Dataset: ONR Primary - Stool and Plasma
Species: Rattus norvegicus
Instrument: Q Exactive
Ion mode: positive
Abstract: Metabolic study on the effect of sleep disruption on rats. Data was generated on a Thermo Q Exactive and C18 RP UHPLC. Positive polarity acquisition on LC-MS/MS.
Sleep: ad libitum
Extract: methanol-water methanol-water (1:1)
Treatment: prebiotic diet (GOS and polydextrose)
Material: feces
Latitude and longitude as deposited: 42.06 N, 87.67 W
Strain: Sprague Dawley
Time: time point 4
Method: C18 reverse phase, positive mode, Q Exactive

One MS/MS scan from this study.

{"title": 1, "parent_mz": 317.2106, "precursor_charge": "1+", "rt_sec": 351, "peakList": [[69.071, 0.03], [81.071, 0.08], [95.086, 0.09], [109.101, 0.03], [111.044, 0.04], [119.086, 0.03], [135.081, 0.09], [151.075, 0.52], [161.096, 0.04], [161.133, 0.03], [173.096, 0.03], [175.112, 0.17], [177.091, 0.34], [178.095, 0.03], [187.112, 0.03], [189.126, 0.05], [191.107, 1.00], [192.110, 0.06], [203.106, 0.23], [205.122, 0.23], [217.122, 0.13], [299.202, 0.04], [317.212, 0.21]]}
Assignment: C20H29O3+; most likely C20H28O3 as [M+H]+. No structure assigned. Confidence 0.79.
Candidates for C20H28O3 [M+H]+, with the chance of each: 13% CC(C)=CCCC(C=O)C1CCC(C)c2c(O)cc(C)c(O)c21 | 87% none of these
Annotated peaks: 81.071 = C6H9+ | 95.086 = C7H11+ | 135.081 = C9H11O+ | 151.075 = C9H11O2+ | 175.112 = C12H15O+ | 177.091 = C11H13O2+ | 191.107 = C12H15O2+ | 203.106 = C13H15O2+ | 205.122 = C13H17O2+ | 217.122 = C14H17O2+ | 317.212 = precursor
